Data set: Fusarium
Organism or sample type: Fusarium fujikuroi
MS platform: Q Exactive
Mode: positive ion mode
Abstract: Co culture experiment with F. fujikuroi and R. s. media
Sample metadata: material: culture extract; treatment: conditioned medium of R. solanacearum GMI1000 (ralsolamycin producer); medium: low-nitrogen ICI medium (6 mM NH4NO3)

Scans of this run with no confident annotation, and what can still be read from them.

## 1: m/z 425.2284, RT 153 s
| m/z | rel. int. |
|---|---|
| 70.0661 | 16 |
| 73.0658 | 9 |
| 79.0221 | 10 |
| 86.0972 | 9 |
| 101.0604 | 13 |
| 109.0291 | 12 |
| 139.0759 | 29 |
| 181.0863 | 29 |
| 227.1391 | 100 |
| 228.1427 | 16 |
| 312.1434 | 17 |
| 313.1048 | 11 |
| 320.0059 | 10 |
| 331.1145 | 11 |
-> Fragments with one fitting formula: 109.0291 C6H5O2+, 101.0604 C5H9O2+, 86.0972 C5H12N+, 73.0658 C4H9O+, 70.0661 C4H8N+. Often a marker: 70.0661 (proline immonium); isomers are possible. Ranked ion formulas (unconfirmed): C21H33N2O7+ 0.27.

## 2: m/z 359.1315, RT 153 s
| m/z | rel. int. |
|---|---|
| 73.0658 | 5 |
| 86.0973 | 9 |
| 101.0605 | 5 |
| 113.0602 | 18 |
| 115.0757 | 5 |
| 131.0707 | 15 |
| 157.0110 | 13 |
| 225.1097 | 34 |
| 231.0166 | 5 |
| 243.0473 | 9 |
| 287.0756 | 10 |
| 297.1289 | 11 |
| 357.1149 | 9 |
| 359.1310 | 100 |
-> Fragments with one fitting formula: 131.0707 C6H11O3+, 113.0602 C6H9O2+, 101.0605 C5H9O2+, 86.0973 C5H12N+, 73.0658 C4H9O+. Often a marker: 86.0973 (leucine or isoleucine immonium); isomers are possible.

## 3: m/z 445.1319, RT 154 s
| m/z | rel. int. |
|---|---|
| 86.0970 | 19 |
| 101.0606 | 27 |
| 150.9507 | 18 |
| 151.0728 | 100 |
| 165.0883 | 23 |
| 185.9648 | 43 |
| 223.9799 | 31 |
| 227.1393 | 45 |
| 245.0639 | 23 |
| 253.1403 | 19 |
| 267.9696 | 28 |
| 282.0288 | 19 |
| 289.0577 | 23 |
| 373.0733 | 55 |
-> Fragments with one fitting formula: 101.0606 C5H9O2+, 86.0970 C5H12N+. Often a marker: 86.0970 (leucine or isoleucine immonium); isomers are possible.

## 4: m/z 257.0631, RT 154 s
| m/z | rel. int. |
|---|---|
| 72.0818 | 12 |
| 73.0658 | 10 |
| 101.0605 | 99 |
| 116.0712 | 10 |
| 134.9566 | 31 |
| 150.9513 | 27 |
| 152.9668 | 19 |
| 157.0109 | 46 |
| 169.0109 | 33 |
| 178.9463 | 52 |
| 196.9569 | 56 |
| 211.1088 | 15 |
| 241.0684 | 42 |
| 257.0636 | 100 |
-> Ion formula probably C9H14NaO7+. Another ion of the same compound would help confirm this.

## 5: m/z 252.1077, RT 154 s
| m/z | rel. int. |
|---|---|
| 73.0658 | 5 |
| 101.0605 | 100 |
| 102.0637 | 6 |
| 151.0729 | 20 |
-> C9H18NO7+; most likely C9H14O7 as [M+NH4]+. No structure assigned. Estimated probability 0.79.
Assigned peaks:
  101.0605 C5H9O2+
  73.0658 C4H9O+

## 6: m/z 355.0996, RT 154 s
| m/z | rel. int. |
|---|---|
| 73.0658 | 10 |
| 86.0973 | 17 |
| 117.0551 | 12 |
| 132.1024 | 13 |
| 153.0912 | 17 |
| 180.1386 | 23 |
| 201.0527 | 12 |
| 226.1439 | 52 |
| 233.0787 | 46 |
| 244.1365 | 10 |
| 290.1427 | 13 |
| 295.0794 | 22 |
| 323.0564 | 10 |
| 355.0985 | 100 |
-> Mass differences fit C2H4O2 to 295.0794. Fragments with one fitting formula: 132.1024 C6H14NO2+, 117.0551 C5H9O3+, 86.0973 C5H12N+, 73.0658 C4H9O+. Often a marker: 86.0973 (leucine or isoleucine immonium); isomers are possible.

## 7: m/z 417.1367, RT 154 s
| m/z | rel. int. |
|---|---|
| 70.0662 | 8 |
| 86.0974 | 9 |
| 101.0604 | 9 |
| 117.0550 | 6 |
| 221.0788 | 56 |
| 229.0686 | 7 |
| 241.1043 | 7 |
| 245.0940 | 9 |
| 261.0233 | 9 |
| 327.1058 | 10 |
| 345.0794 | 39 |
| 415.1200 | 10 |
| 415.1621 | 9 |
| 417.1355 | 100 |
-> Mass differences fit C6H8O6 to 241.1043. Fragments with one fitting formula: 117.0550 C5H9O3+, 101.0604 C5H9O2+, 86.0974 C5H12N+, 70.0662 C4H8N+. Often a marker: 86.0974 (leucine or isoleucine immonium); isomers are possible.

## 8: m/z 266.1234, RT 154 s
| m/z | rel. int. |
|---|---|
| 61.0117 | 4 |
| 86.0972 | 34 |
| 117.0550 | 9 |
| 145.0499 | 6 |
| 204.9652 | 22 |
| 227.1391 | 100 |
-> Ion formula probably C10H20NO7+. Another ion of the same compound would help confirm this. Much of the strong signal is not assigned to this ion.

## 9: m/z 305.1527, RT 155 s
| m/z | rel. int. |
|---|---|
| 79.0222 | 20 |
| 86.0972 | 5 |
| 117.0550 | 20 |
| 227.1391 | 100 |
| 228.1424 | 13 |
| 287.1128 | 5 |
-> Fragments with one fitting formula: 117.0550 C5H9O3+. Ranked ion formulas (unconfirmed): C13H25N2O4S+ 0.48.

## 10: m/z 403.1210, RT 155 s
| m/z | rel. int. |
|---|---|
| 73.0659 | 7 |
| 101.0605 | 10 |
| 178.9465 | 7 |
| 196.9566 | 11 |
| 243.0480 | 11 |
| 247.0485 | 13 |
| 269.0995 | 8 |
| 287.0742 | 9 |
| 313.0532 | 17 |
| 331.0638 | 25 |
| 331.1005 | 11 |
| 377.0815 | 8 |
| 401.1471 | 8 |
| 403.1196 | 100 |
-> Fragments with one fitting formula: 101.0605 C5H9O2+, 73.0659 C4H9O+.

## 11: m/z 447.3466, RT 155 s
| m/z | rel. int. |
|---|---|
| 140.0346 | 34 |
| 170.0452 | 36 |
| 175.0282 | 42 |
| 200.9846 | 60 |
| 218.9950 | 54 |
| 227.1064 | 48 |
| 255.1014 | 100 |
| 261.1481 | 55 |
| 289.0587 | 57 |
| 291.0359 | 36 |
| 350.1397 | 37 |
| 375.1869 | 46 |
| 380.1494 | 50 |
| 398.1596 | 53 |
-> Fragments with one fitting formula: 140.0346 C6H6NO3+.

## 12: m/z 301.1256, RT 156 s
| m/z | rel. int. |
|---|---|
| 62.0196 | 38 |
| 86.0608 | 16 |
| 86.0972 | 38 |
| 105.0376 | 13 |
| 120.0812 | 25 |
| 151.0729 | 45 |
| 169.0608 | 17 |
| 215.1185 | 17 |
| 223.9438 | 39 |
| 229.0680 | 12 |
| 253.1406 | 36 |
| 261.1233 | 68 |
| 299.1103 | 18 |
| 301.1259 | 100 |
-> Fragments with one fitting formula: 169.0608 C7H9N2O3+, 120.0812 C8H10N+, 86.0972 C5H12N+, 86.0608 C4H8NO+. Often a marker: 120.0812 (phenylalanine immonium), 86.0972 (leucine or isoleucine immonium); isomers are possible.

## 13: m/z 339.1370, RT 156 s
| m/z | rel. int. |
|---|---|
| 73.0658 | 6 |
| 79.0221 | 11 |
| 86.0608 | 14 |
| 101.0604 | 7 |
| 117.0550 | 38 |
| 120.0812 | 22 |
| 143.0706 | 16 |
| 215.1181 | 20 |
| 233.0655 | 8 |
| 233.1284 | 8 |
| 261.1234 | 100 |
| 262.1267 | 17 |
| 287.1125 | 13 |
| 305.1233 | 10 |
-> Fragments with one fitting formula: 120.0812 C8H10N+, 117.0550 C5H9O3+, 101.0604 C5H9O2+, 86.0608 C4H8NO+, 73.0658 C4H9O+. Often a marker: 120.0812 (phenylalanine immonium); isomers are possible. Ranked ion formulas (unconfirmed): C16H23N2O4S+ 0.35.

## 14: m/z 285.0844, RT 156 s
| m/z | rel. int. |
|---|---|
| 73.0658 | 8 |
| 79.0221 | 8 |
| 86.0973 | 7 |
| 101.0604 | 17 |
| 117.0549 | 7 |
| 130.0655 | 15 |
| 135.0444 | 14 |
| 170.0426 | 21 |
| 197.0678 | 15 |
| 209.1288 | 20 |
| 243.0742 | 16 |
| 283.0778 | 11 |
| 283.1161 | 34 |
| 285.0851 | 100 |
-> C13H14N2NaO4+; most likely C13H14N2O4 as [M+Na]+. No structure assigned. Estimated probability 0.78.
Assigned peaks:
  285.0851 C13H14N2NaO4+ precursor
  243.0742 C11H12N2NaO3+
  197.0678 C9H11NO4+•
  170.0426 C5H9NNaO4+
  135.0444 C8H7O2+
  130.0655 C9H8N+
  117.0549 C5H9O3+
  101.0604 C5H9O2+
  73.0658 C4H9O+

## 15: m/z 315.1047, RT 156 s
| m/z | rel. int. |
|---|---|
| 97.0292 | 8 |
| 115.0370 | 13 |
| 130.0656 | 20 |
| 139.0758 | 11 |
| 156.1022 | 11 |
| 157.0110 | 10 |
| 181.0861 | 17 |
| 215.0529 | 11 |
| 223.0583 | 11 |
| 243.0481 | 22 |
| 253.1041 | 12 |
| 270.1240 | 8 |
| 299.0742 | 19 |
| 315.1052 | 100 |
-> Fragments with one fitting formula: 97.0292 C5H5O2+.
